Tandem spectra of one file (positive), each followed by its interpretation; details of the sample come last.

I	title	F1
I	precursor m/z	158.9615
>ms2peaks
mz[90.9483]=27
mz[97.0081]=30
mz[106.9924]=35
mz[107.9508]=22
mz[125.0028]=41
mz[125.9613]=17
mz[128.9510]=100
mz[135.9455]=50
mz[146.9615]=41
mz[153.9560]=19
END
Reads as inorganic or metal-containing ion. Elutes at 0.5 min.

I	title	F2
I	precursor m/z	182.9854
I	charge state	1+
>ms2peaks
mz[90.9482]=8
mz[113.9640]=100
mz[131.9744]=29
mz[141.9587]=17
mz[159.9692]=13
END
Reads as inorganic or metal-containing ion. Elutes at 0.5 min.

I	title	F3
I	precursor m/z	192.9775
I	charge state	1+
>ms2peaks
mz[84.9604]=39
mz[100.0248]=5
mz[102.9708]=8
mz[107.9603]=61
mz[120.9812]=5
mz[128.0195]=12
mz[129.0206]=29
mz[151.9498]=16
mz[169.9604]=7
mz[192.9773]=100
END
Probably not a sample metabolite as such: calcium adduct ion, CaC3H4N3O3Na+. Elutes at 0.5 min.

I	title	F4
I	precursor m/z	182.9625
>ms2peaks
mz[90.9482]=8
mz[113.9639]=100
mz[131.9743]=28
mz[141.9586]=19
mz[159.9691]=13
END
Reads as inorganic or metal-containing ion. Elutes at 0.5 min.

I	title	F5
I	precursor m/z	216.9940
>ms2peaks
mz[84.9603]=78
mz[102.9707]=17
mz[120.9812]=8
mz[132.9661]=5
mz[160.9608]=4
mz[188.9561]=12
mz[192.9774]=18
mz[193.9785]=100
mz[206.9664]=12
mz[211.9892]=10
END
Reads as inorganic or metal-containing ion. Elutes at 0.5 min.

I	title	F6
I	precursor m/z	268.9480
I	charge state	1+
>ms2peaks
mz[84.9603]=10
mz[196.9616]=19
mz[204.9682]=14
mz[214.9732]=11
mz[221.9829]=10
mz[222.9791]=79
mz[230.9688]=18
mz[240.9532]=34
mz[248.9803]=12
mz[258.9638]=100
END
Reads as inorganic or metal-containing ion. Elutes at 0.6 min.

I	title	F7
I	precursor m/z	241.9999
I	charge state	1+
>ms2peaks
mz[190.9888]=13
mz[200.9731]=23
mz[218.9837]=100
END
Reads as inorganic or metal-containing ion. Elutes at 0.6 min.

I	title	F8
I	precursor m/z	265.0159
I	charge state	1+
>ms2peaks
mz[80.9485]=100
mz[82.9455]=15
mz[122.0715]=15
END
Reads as inorganic or metal-containing ion. Elutes at 0.6 min.

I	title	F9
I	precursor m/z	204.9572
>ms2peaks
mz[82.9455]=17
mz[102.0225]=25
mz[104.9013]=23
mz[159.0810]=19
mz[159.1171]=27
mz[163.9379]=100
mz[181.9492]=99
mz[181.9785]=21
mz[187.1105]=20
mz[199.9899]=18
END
No formula scored well. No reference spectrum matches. Elutes at 0.6 min.

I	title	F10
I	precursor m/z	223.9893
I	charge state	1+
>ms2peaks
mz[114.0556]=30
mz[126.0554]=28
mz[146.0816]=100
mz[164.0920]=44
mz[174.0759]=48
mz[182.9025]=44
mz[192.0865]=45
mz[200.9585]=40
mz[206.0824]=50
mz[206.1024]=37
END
Reads as inorganic or metal-containing ion. This scan alone may not settle the call. Elutes at 0.6 min.

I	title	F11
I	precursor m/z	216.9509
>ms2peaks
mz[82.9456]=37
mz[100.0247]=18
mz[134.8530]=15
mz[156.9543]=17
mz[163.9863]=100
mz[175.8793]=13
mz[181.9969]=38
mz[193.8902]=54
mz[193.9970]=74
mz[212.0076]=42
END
Reads as inorganic or metal-containing ion. This scan alone may not settle the call. Elutes at 0.6 min.

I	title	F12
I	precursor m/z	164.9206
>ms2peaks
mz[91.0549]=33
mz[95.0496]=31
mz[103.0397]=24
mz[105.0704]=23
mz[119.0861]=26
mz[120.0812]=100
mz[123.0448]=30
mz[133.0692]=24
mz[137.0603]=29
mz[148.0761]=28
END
No formula scored well. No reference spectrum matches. Elutes at 0.6 min.

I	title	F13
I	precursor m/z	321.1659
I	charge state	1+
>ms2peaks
mz[134.0602]=51 = C8H8NO+
mz[138.0550]=29 = C7H8NO2+
mz[152.0708]=31 = C8H10NO2+
mz[193.0974]=48 = C10H13N2O2+
mz[194.0814]=66 = C10H12NO3+
mz[235.1079]=60 = C12H15N2O3+ loss of CH10O4
mz[253.1184]=52 = C12H17N2O4+ loss of CH8O3
mz[271.1294]=53 = C12H19N2O5+ loss of CH6O2
mz[289.1408]=100 = C12H21N2O6+ loss of CH4O
mz[303.1346]=54
END
Ion C13H25N2O7+, likely [M+H]+ of C13H24N2O7; structure open. Elutes at 0.6 min.

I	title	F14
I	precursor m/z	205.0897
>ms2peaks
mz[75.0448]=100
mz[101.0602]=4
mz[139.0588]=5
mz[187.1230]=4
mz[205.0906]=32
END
Ion formula probably C8H14NO5+. What was isolated is the M+1 isotope of that ion. Elutes at 0.6 min.

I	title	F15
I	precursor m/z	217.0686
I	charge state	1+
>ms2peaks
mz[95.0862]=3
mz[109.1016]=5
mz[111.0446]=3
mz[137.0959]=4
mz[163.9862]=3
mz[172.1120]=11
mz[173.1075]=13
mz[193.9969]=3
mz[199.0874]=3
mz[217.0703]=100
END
Ion formula probably C7H14NaO6+. This scan alone may not settle the call. Elutes at 0.6 min.

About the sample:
Source given for the study: environmental samples
MS platform: Q Exactive
Preparation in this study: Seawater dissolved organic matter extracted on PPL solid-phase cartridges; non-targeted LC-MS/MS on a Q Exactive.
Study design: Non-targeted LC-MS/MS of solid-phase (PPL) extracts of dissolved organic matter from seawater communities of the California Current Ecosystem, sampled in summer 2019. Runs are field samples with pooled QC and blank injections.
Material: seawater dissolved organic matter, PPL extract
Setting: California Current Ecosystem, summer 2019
Extract: PPL solid-phase extraction
Title: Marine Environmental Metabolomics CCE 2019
